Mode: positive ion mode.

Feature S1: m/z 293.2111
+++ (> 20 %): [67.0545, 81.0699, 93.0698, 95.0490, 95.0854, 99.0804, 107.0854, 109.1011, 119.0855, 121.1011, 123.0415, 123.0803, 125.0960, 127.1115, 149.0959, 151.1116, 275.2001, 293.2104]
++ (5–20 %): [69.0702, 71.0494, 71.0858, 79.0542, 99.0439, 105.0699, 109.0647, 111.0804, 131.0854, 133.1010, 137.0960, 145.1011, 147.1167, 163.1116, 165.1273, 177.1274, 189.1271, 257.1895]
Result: Ion formula C18H29O3+; adduct and structure open. A better scan would help confirm this. RT 5.0 min.
Annotated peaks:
- m/z 293.2104 C18H29O3+ precursor
- m/z 275.2001 C18H27O2+ loss of H2O
- m/z 257.1895 C18H25O+ loss of 2 H2O
- m/z 189.1271 C13H17O+
- m/z 177.1274 C12H17O+
- m/z 165.1273 C11H17O+
- m/z 163.1116 C11H15O+
- m/z 151.1116 C10H15O+
- m/z 149.0959 C10H13O+
- m/z 147.1167 C11H15+
- m/z 145.1011 C11H13+
- m/z 137.0960 C9H13O+
- m/z 133.1010 C10H13+
- m/z 131.0854 C10H11+
- m/z 127.1115 C8H15O+
- m/z 123.0803 C8H11O+
- m/z 121.1011 C9H13+
- m/z 119.0855 C9H11+
- m/z 111.0804 C7H11O+
- m/z 109.1011 C8H13+
- m/z 109.0647 C7H9O+
- m/z 107.0854 C8H11+
- m/z 105.0699 C8H9+
- m/z 99.0804 C6H11O+
- m/z 99.0439 C5H7O2+
- m/z 95.0854 C7H11+
- m/z 95.0490 C6H7O+
- m/z 93.0698 C7H9+
- m/z 81.0699 C6H9+
- m/z 79.0542 C6H7+
- m/z 71.0858 C5H11+
- m/z 71.0494 C4H7O+
- m/z 69.0702 C5H9+
- m/z 67.0545 C5H7+

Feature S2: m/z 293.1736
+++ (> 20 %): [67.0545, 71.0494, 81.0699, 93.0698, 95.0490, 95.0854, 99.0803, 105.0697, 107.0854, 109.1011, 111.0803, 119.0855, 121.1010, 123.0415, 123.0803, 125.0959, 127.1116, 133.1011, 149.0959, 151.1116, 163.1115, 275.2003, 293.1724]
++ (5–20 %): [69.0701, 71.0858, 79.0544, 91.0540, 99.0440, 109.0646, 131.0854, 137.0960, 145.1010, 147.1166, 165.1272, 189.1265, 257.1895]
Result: Precursor loses C6H10O4 to 147.1166. Fragments with one fitting formula: 165.1272 C11H17O+, 163.1115 C11H15O+, 151.1116 C10H15O+, 149.0959 C10H13O+, 147.1166 C11H15+, 145.1010 C11H13+, 137.0960 C9H13O+, 133.1011 C10H13+, 131.0854 C10H11+, 127.1116 C8H15O+, 123.0803 C8H11O+, 121.1010 C9H13+, 119.0855 C9H11+, 111.0803 C7H11O+, 109.1011 C8H13+, 109.0646 C7H9O+, 107.0854 C8H11+, 105.0697 C8H9+, 99.0803 C6H11O+, 99.0440 C5H7O2+, 95.0854 C7H11+, 95.0490 C6H7O+, 93.0698 C7H9+, 91.0540 C7H7+, 81.0699 C6H9+, 79.0544 C6H7+, 71.0858 C5H11+, 71.0494 C4H7O+, 69.0701 C5H9+, 67.0545 C5H7+. Commonly read as 91.0540 (benzyl or tropylium), though other structures fit. RT 5.0 min.

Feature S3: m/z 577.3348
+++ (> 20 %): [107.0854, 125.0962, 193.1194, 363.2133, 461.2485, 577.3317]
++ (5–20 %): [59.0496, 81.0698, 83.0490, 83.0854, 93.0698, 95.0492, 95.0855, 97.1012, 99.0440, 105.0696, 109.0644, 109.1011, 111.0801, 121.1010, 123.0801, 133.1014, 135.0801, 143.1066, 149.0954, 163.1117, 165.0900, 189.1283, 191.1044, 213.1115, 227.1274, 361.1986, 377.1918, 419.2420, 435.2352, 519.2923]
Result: Fragments with one fitting formula: 163.1117 C11H15O+, 143.1066 C8H15O2+, 135.0801 C9H11O+, 133.1014 C10H13+, 123.0801 C8H11O+, 121.1010 C9H13+, 111.0801 C7H11O+, 109.1011 C8H13+, 109.0644 C7H9O+, 107.0854 C8H11+, 105.0696 C8H9+, 99.0440 C5H7O2+, 97.1012 C7H13+, 95.0855 C7H11+, 95.0492 C6H7O+, 93.0698 C7H9+, 83.0854 C6H11+, 83.0490 C5H7O+, 81.0698 C6H9+, 59.0496 C3H7O+. RT 5.1 min.

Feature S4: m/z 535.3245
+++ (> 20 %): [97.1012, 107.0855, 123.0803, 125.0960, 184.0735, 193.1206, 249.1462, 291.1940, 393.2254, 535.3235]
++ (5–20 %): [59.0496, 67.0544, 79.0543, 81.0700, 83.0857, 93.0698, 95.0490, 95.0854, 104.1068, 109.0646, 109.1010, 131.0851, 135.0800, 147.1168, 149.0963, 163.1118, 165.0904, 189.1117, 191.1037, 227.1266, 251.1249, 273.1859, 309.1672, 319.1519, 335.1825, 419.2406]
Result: Fragments with one fitting formula: 163.1118 C11H15O+, 149.0963 C10H13O+, 147.1168 C11H15+, 135.0800 C9H11O+, 131.0851 C10H11+, 123.0803 C8H11O+, 109.1010 C8H13+, 109.0646 C7H9O+, 107.0855 C8H11+, 104.1068 C5H14NO+, 97.1012 C7H13+, 95.0854 C7H11+, 95.0490 C6H7O+, 93.0698 C7H9+, 83.0857 C6H11+, 81.0700 C6H9+, 79.0543 C6H7+, 67.0544 C5H7+. Commonly read as 104.1068 (choline), though other structures fit. RT 5.1 min.

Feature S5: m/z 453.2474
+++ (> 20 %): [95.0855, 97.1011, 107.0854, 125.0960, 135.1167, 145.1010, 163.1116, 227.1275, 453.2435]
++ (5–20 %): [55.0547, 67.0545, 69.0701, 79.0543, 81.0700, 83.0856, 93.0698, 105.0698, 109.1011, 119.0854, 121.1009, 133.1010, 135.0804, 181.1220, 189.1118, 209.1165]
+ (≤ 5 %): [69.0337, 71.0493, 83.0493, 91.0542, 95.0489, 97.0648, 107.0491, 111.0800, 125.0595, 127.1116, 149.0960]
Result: The ion at 227.1275 would be the monomer if this is a proton-bound dimer. Ranked ion formulas (unconfirmed): C24H37O8+ (96% of fragment height). Assuming C24H37O8+: peaks explained: 227.1275 C12H19O4+, 209.1165 C12H17O3+, 189.1118 C9H17O4+, 181.1220 C11H17O2+, 163.1116 C11H15O+, 149.0960 C10H13O+, 145.1010 C11H13+, 135.1167 C10H15+, 135.0804 C9H11O+, 133.1010 C10H13+, 127.1116 C8H15O+, 125.0595 C7H9O2+, 121.1009 C9H13+, 119.0854 C9H11+, 109.1011 C8H13+, 107.0854 C8H11+, 105.0698 C8H9+, 97.1011 C7H13+, 97.0648 C6H9O+, 95.0855 C7H11+, 95.0489 C6H7O+, 93.0698 C7H9+, 91.0542 C7H7+, 83.0856 C6H11+, 83.0493 C5H7O+, 81.0700 C6H9+, 79.0543 C6H7+, 71.0493 C4H7O+, 69.0701 C5H9+, 67.0545 C5H7+, 55.0547 C4H7+. RT 5.1 min.

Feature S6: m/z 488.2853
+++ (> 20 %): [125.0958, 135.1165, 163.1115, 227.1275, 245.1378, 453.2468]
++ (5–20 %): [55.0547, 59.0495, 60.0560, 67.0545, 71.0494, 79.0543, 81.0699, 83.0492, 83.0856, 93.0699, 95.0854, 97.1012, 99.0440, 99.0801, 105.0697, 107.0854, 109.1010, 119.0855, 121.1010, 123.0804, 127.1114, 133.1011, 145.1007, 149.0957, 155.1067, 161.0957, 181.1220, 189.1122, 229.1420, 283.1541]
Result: Ion formula probably C24H42NO9+. This ion alone may not settle the call. RT 5.1 min.
Annotated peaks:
- m/z 453.2468 C24H37O8+ loss of H2O + NH3
- m/z 283.1541 C15H23O5+
- m/z 245.1378 C12H21O5+
- m/z 227.1275 C12H19O4+
- m/z 189.1122 C9H17O4+
- m/z 181.1220 C11H17O2+
- m/z 163.1115 C11H15O+
- m/z 161.0957 C11H13O+
- m/z 155.1067 C9H15O2+
- m/z 149.0957 C10H13O+
- m/z 145.1007 C11H13+
- m/z 135.1165 C10H15+
- m/z 133.1011 C10H13+
- m/z 127.1114 C8H15O+
- m/z 123.0804 C8H11O+
- m/z 121.1010 C9H13+
- m/z 119.0855 C9H11+
- m/z 109.1010 C8H13+
- m/z 107.0854 C8H11+
- m/z 105.0697 C8H9+
- m/z 99.0801 C6H11O+
- m/z 99.0440 C5H7O2+
- m/z 97.1012 C7H13+
- m/z 95.0854 C7H11+
- m/z 93.0699 C7H9+
- m/z 83.0856 C6H11+
- m/z 83.0492 C5H7O+
- m/z 81.0699 C6H9+
- m/z 79.0543 C6H7+
- m/z 71.0494 C4H7O+
- m/z 67.0545 C5H7+
- m/z 59.0495 C3H7O+
- m/z 55.0547 C4H7+

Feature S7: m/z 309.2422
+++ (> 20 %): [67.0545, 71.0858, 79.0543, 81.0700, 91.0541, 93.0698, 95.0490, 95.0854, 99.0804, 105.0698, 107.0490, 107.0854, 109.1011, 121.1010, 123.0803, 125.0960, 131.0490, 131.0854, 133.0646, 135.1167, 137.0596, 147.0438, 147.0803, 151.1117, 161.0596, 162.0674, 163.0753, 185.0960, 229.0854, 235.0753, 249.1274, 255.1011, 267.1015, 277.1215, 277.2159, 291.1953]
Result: C19H33O3+; most likely C19H32O3 as [M+H]+. No structure assigned. RT 5.1 min.
Annotated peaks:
- m/z 277.2159 C18H29O2+ loss of CH4O
- m/z 163.0753 C10H11O2+
- m/z 151.1117 C10H15O+
- m/z 147.0803 C10H11O+
- m/z 137.0596 C8H9O2+
- m/z 135.1167 C10H15+
- m/z 133.0646 C9H9O+
- m/z 131.0854 C10H11+
- m/z 131.0490 C9H7O+
- m/z 123.0803 C8H11O+
- m/z 121.1010 C9H13+
- m/z 109.1011 C8H13+
- m/z 107.0854 C8H11+
- m/z 107.0490 C7H7O+
- m/z 105.0698 C8H9+
- m/z 99.0804 C6H11O+
- m/z 95.0854 C7H11+
- m/z 95.0490 C6H7O+
- m/z 93.0698 C7H9+
- m/z 91.0541 C7H7+
- m/z 81.0700 C6H9+
- m/z 79.0543 C6H7+
- m/z 71.0858 C5H11+
- m/z 67.0545 C5H7+

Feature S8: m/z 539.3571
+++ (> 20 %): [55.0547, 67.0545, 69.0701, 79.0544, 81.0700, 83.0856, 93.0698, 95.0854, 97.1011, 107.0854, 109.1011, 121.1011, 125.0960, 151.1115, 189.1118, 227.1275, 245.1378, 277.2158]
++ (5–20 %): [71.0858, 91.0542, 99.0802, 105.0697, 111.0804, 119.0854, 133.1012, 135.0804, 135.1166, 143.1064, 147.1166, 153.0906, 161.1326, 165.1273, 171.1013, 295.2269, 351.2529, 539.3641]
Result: Ion formula probably C30H51O8+. RT 5.1 min.
Annotated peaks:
- m/z 351.2529 C21H35O4+
- m/z 295.2269 C18H31O3+
- m/z 277.2158 C18H29O2+
- m/z 245.1378 C12H21O5+
- m/z 227.1275 C12H19O4+
- m/z 189.1118 C9H17O4+
- m/z 171.1013 C9H15O3+
- m/z 165.1273 C11H17O+
- m/z 161.1326 C12H17+
- m/z 153.0906 C9H13O2+
- m/z 151.1115 C10H15O+
- m/z 147.1166 C11H15+
- m/z 143.1064 C8H15O2+
- m/z 135.1166 C10H15+
- m/z 135.0804 C9H11O+
- m/z 133.1012 C10H13+
- m/z 121.1011 C9H13+
- m/z 119.0854 C9H11+
- m/z 111.0804 C7H11O+
- m/z 109.1011 C8H13+
- m/z 107.0854 C8H11+
- m/z 105.0697 C8H9+
- m/z 99.0802 C6H11O+
- m/z 97.1011 C7H13+
- m/z 95.0854 C7H11+
- m/z 93.0698 C7H9+
- m/z 91.0542 C7H7+
- m/z 83.0856 C6H11+
- m/z 81.0700 C6H9+
- m/z 79.0544 C6H7+
- m/z 71.0858 C5H11+
- m/z 69.0701 C5H9+
- m/z 67.0545 C5H7+
- m/z 55.0547 C4H7+

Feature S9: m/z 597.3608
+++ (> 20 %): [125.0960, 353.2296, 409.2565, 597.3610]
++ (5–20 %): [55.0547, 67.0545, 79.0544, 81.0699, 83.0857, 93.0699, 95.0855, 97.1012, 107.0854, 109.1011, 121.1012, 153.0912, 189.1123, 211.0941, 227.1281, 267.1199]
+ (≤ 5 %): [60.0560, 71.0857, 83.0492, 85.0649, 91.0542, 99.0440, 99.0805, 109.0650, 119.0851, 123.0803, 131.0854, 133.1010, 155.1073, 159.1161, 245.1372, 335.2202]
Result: C30H54NaO10+; most likely C30H54O10 as [M+Na]+. No structure assigned. RT 5.1 min.
Annotated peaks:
- m/z 597.3610 C30H54NaO10+ precursor
- m/z 409.2565 C21H38NaO6+
- m/z 353.2296 C18H34NaO5+
- m/z 267.1199 C12H20NaO5+
- m/z 245.1372 C12H21O5+
- m/z 227.1281 C12H19O4+
- m/z 211.0941 C9H16NaO4+
- m/z 189.1123 C9H17O4+
- m/z 159.1161 C12H15+
- m/z 155.1073 C9H15O2+
- m/z 153.0912 C9H13O2+
- m/z 133.1010 C10H13+
- m/z 131.0854 C10H11+
- m/z 123.0803 C8H11O+
- m/z 121.1012 C9H13+
- m/z 119.0851 C9H11+
- m/z 109.1011 C8H13+
- m/z 109.0650 C7H9O+
- m/z 107.0854 C8H11+
- m/z 99.0805 C6H11O+
- m/z 99.0440 C5H7O2+
- m/z 97.1012 C7H13+
- m/z 95.0855 C7H11+
- m/z 93.0699 C7H9+
- m/z 91.0542 C7H7+
- m/z 85.0649 C5H9O+
- m/z 83.0857 C6H11+
- m/z 83.0492 C5H7O+
- m/z 81.0699 C6H9+
- m/z 79.0544 C6H7+
- m/z 71.0857 C5H11+
- m/z 67.0545 C5H7+
- m/z 55.0547 C4H7+

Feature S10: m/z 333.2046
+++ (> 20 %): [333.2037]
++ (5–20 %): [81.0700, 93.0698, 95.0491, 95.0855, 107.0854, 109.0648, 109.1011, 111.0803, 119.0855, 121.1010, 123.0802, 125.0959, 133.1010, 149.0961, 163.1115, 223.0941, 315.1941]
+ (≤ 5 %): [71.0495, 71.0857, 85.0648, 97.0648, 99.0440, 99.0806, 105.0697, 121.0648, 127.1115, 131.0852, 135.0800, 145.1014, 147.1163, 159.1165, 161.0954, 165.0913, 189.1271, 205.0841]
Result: Ion formula probably C18H30NaO4+. RT 5.2 min.
Annotated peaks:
- m/z 333.2037 C18H30NaO4+ precursor
- m/z 223.0941 C10H16NaO4+
- m/z 205.0841 C10H14NaO3+
- m/z 189.1271 C13H17O+
- m/z 165.0913 C10H13O2+
- m/z 163.1115 C11H15O+
- m/z 161.0954 C11H13O+
- m/z 159.1165 C12H15+
- m/z 149.0961 C10H13O+
- m/z 147.1163 C11H15+
- m/z 145.1014 C11H13+
- m/z 135.0800 C9H11O+
- m/z 133.1010 C10H13+
- m/z 131.0852 C10H11+
- m/z 127.1115 C8H15O+
- m/z 123.0802 C8H11O+
- m/z 121.1010 C9H13+
- m/z 121.0648 C8H9O+
- m/z 119.0855 C9H11+
- m/z 111.0803 C7H11O+
- m/z 109.1011 C8H13+
- m/z 109.0648 C7H9O+
- m/z 107.0854 C8H11+
- m/z 105.0697 C8H9+
- m/z 99.0806 C6H11O+
- m/z 99.0440 C5H7O2+
- m/z 97.0648 C6H9O+
- m/z 95.0855 C7H11+
- m/z 95.0491 C6H7O+
- m/z 93.0698 C7H9+
- m/z 85.0648 C5H9O+
- m/z 81.0700 C6H9+
- m/z 71.0857 C5H11+
- m/z 71.0495 C4H7O+

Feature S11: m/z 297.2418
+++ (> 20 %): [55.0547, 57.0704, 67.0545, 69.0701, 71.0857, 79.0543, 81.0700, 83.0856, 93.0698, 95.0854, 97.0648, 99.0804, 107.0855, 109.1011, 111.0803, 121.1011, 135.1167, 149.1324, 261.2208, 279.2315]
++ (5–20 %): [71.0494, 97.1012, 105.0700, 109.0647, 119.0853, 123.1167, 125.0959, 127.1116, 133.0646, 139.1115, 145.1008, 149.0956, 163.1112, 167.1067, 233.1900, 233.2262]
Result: A weak lead: FA 18:1;O2, C18H34O4, [M+H-H2O]+. RT 5.3 min.
Annotated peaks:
- m/z 279.2315 C18H31O2+ loss of H2O
- m/z 261.2208 C18H29O+ loss of 2 H2O
- m/z 233.2262 C17H29+ loss of CH2O2 + H2O
- m/z 233.1900 C16H25O+ loss of C2H8O2
- m/z 167.1067 C10H15O2+
- m/z 163.1112 C11H15O+
- m/z 149.1324 C11H17+
- m/z 149.0956 C10H13O+
- m/z 145.1008 C11H13+
- m/z 139.1115 C9H15O+
- m/z 135.1167 C10H15+
- m/z 133.0646 C9H9O+
- m/z 127.1116 C8H15O+
- m/z 123.1167 C9H15+
- m/z 121.1011 C9H13+
- m/z 119.0853 C9H11+
- m/z 111.0803 C7H11O+
- m/z 109.1011 C8H13+
- m/z 109.0647 C7H9O+
- m/z 107.0855 C8H11+
- m/z 105.0700 C8H9+
- m/z 99.0804 C6H11O+
- m/z 97.1012 C7H13+
- m/z 97.0648 C6H9O+
- m/z 95.0854 C7H11+
- m/z 93.0698 C7H9+
- m/z 83.0856 C6H11+
- m/z 81.0700 C6H9+
- m/z 79.0543 C6H7+
- m/z 71.0857 C5H11+
- m/z 71.0494 C4H7O+
- m/z 69.0701 C5H9+
- m/z 67.0545 C5H7+
- m/z 57.0704 C4H9+
- m/z 55.0547 C4H7+

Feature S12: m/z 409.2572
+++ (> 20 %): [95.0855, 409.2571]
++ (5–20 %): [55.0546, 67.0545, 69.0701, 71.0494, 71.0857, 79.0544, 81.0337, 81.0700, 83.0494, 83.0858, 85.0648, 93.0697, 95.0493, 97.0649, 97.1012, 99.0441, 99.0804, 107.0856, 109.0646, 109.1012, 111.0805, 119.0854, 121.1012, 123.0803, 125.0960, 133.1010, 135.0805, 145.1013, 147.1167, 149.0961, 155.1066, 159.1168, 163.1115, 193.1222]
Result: Ranked ion formulas (unconfirmed): C23H37O6+ (100% of fragment height). Assuming C23H37O6+: assigned ions: 193.1222 C12H17O2+, 163.1115 C11H15O+, 159.1168 C12H15+, 155.1066 C9H15O2+, 149.0961 C10H13O+, 147.1167 C11H15+, 145.1013 C11H13+, 135.0805 C9H11O+, 133.1010 C10H13+, 123.0803 C8H11O+, 121.1012 C9H13+, 119.0854 C9H11+, 111.0805 C7H11O+, 109.1012 C8H13+, 109.0646 C7H9O+, 107.0856 C8H11+, 99.0804 C6H11O+, 99.0441 C5H7O2+, 97.1012 C7H13+, 97.0649 C6H9O+, 95.0855 C7H11+, 95.0493 C6H7O+, 93.0697 C7H9+, 85.0648 C5H9O+, 83.0858 C6H11+, 83.0494 C5H7O+, 81.0700 C6H9+, 81.0337 C5H5O+, 79.0544 C6H7+, 71.0857 C5H11+, 71.0494 C4H7O+, 69.0701 C5H9+, 67.0545 C5H7+, 55.0546 C4H7+. RT 5.3 min.

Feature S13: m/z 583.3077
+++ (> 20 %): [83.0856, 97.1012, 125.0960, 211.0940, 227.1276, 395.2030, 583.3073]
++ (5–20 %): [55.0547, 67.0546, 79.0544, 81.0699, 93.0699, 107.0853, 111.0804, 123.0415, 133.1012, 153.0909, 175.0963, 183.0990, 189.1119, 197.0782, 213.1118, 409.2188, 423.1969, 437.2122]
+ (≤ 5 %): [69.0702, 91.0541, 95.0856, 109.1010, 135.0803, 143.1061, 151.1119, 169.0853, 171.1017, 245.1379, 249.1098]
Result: Ion formula probably C28H48NaO11+. RT 5.3 min.
Annotated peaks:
- m/z 583.3073 C28H48NaO11+ precursor
- m/z 409.2188 C20H34NaO7+
- m/z 395.2030 C19H32NaO7+
- m/z 249.1098 C12H18NaO4+
- m/z 245.1379 C12H21O5+
- m/z 227.1276 C12H19O4+
- m/z 213.1118 C11H17O4+
- m/z 211.0940 C9H16NaO4+
- m/z 197.0782 C8H14NaO4+
- m/z 189.1119 C9H17O4+
- m/z 183.0990 C8H16NaO3+
- m/z 175.0963 C8H15O4+
- m/z 171.1017 C9H15O3+
- m/z 169.0853 C9H13O3+
- m/z 153.0909 C9H13O2+
- m/z 151.1119 C10H15O+
- m/z 143.1061 C8H15O2+
- m/z 135.0803 C9H11O+
- m/z 133.1012 C10H13+
- m/z 123.0415 C5H8NaO2+
- m/z 111.0804 C7H11O+
- m/z 109.1010 C8H13+
- m/z 107.0853 C8H11+
- m/z 97.1012 C7H13+
- m/z 95.0856 C7H11+
- m/z 93.0699 C7H9+
- m/z 91.0541 C7H7+
- m/z 83.0856 C6H11+
- m/z 81.0699 C6H9+
- m/z 79.0544 C6H7+
- m/z 69.0702 C5H9+
- m/z 67.0546 C5H7+
- m/z 55.0547 C4H7+

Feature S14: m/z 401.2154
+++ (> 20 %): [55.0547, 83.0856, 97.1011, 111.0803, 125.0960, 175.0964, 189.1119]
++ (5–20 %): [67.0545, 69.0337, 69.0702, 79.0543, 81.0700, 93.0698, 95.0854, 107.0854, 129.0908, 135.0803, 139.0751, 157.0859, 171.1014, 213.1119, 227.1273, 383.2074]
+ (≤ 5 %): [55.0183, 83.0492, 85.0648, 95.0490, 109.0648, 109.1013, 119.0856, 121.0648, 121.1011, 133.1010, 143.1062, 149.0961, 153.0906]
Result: Ion formula probably C20H33O8+. RT 5.3 min.
Annotated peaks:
- m/z 227.1273 C12H19O4+
- m/z 213.1119 C11H17O4+
- m/z 189.1119 C9H17O4+
- m/z 175.0964 C8H15O4+
- m/z 171.1014 C9H15O3+
- m/z 157.0859 C8H13O3+
- m/z 153.0906 C9H13O2+
- m/z 139.0751 C8H11O2+
- m/z 135.0803 C9H11O+
- m/z 133.1010 C10H13+
- m/z 129.0908 C7H13O2+
- m/z 111.0803 C7H11O+
- m/z 109.1013 C8H13+
- m/z 107.0854 C8H11+
- m/z 97.1011 C7H13+
- m/z 95.0854 C7H11+
- m/z 93.0698 C7H9+
- m/z 83.0856 C6H11+
- m/z 81.0700 C6H9+
- m/z 79.0543 C6H7+
- m/z 69.0702 C5H9+
- m/z 69.0337 C4H5O+
- m/z 67.0545 C5H7+
- m/z 55.0547 C4H7+

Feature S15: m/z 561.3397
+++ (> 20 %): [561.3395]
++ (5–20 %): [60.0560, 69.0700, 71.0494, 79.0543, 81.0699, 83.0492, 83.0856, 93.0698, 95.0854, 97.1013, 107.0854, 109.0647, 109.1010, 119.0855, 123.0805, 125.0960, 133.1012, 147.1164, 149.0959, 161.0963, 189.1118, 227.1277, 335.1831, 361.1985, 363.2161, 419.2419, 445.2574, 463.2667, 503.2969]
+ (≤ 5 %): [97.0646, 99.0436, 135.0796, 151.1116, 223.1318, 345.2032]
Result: C30H50NaO8+; most likely C30H50O8 as [M+Na]+. No structure assigned. A better scan would help confirm this. RT 5.4 min.
Annotated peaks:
- m/z 561.3395 C30H50NaO8+ precursor
- m/z 503.2969 C27H44NaO7+ loss of C3H6O
- m/z 463.2667 C24H40NaO7+ loss of C6H10O
- m/z 419.2419 C24H35O6+
- m/z 363.2161 C21H31O5+
- m/z 361.1985 C19H30NaO5+
- m/z 345.2032 C19H30NaO4+
- m/z 335.1831 C17H28NaO5+
- m/z 227.1277 C12H19O4+
- m/z 223.1318 C13H19O3+
- m/z 189.1118 C9H17O4+
- m/z 161.0963 C11H13O+
- m/z 151.1116 C10H15O+
- m/z 149.0959 C10H13O+
- m/z 147.1164 C11H15+
- m/z 135.0796 C9H11O+
- m/z 133.1012 C10H13+
- m/z 123.0805 C8H11O+
- m/z 119.0855 C9H11+
- m/z 109.1010 C8H13+
- m/z 109.0647 C7H9O+
- m/z 107.0854 C8H11+
- m/z 99.0436 C5H7O2+
- m/z 97.1013 C7H13+
- m/z 97.0646 C6H9O+
- m/z 95.0854 C7H11+
- m/z 93.0698 C7H9+
- m/z 83.0856 C6H11+
- m/z 83.0492 C5H7O+
- m/z 81.0699 C6H9+
- m/z 79.0543 C6H7+
- m/z 71.0494 C4H7O+
- m/z 69.0700 C5H9+

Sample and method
Source given for the study: environmental samples
Acquired on: Q Exactive
Study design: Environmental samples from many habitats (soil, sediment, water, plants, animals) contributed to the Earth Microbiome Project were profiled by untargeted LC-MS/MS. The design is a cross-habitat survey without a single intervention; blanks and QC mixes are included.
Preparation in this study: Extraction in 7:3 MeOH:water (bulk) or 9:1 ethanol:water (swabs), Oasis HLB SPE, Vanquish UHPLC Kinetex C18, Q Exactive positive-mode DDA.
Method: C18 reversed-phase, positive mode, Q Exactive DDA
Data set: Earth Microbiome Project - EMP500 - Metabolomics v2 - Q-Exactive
